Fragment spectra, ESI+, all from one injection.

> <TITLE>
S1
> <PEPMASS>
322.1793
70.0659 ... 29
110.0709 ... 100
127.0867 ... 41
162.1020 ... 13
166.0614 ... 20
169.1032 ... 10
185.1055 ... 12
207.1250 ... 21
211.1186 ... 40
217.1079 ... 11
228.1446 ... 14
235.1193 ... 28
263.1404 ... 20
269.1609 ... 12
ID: By mass alone: 127.0867 C6H11N2O+, 70.0659 C4H8N+. No confident formula. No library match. Observed at 170 s.

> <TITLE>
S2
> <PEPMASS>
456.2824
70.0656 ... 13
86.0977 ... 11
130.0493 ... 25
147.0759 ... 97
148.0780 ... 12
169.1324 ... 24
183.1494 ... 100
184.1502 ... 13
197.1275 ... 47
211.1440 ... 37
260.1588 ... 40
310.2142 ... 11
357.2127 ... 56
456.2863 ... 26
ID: Tentative composition C21H38N5O6+. A better scan would help confirm this. Observed at 91 s.
Peak formulas, by exact mass: 357.2127 = C16H29N4O5+ (C5H9NO lost); 260.1588 = C11H22N3O4+; 211.1440 = C11H19N2O2+; 197.1275 = C10H17N2O2+; 183.1494 = C10H19N2O+; 169.1324 = C9H17N2O+; 147.0759 = C5H11N2O3+; 130.0493 = C5H8NO3+; 70.0656 = C4H8N+

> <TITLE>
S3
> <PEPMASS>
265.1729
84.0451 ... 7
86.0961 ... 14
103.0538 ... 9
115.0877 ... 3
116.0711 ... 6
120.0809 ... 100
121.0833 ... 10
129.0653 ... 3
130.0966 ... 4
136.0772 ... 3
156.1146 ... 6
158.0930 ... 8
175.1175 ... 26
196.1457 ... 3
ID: By mass alone: 120.0809 C8H10N+, 103.0538 C8H7+, 86.0961 C5H12N+. Formula candidates: C15H25N2S+, score 0.12. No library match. Observed at 98 s.

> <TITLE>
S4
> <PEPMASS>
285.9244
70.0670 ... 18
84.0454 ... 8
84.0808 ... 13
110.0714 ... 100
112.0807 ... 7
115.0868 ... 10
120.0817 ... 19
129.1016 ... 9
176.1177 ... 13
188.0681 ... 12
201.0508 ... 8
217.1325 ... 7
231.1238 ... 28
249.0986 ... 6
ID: By mass alone: 84.0808 C5H10N+. No confident formula. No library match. Observed at 165 s.

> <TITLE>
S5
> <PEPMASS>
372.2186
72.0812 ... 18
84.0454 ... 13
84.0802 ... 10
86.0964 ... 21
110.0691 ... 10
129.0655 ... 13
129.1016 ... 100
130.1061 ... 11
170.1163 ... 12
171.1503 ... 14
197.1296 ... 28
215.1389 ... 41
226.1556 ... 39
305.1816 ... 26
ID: By mass alone: 86.0964 C5H12N+, 84.0802 C5H10N+, 72.0812 C4H10N+. No confident formula. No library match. Observed at 164 s.

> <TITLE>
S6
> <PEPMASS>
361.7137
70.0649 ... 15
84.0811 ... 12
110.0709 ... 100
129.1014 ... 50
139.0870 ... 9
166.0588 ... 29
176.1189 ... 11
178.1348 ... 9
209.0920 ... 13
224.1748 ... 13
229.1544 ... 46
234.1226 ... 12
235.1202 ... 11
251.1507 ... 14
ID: By mass alone: 139.0870 C7H11N2O+, 84.0811 C5H10N+, 70.0649 C4H8N+. No confident formula. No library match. Observed at 172 s.

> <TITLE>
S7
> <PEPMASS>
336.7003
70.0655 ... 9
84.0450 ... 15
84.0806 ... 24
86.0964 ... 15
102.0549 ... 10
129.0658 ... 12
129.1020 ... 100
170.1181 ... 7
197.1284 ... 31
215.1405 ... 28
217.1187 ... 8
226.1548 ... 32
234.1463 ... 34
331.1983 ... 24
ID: By mass alone: 102.0549 C4H8NO2+, 86.0964 C5H12N+, 84.0806 C5H10N+, 84.0450 C4H6NO+, 70.0655 C4H8N+. No confident formula. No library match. Observed at 94 s.

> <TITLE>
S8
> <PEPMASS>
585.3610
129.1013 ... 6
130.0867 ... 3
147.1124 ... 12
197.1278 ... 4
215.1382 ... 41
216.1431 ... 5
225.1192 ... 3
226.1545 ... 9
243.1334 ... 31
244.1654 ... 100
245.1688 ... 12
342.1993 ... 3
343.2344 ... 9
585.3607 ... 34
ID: Tentatively CCC(C)C(NC(=O)C(N)CCC(=O)O)C(=O)NC(C(=O)N1CCCC1C(=O)NC(CCCCN)C(=O)O)C(C)C or a related isomer (C27H48N6O8, [M+H]+). Class: Polypeptides. Observed at 89 s.
Candidates for C27H48N6O8 [M+H]+, with the chance of each: CCC(C)C(NC(=O)C(N)CCC(=O)O)C(=O)NC(C(=O)N1CCCC1C(=O)NC(CCCCN)C(=O)O)C(C)C, p=0.21; none of these, p=0.79
Peak formulas, by exact mass: 585.3607 = precursor; 244.1654 = C11H22N3O3+; 226.1545 = C11H20N3O2+; 215.1382 = C10H19N2O3+; 197.1278 = C10H17N2O2+; 147.1124 = C6H15N2O2+; 129.1013 = C6H13N2O+

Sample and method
Source given for the study: food metagenome
Instrument: maXis
Run details: extract: ethanol; method: C18 RP-UHPLC, Bruker maXis Impact Q-TOF, positive mode LC-MS/MS; material: food and beverage
Title: Global Foodomics dataset 3500
Keywords: food
Repository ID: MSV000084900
